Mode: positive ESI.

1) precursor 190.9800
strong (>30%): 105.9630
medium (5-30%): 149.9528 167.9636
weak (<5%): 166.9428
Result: Likely inorganic or metal-containing ion. It comes off at 714 s.

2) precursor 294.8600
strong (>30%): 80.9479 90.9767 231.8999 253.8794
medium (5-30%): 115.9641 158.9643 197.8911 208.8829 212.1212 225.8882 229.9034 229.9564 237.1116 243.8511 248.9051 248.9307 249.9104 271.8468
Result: Likely inorganic or metal-containing ion. It comes off at 714 s.

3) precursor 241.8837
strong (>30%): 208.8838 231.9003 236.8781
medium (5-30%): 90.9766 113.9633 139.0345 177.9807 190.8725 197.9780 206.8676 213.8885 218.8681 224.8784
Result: Likely inorganic or metal-containing ion. It comes off at 714 s.

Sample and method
Instrument: Q Exactive
Run details: run type: blank
Study: ONR Primary - Rat - fecal
Keywords: ONR, Stool, metabolomics, sleep, GNPS
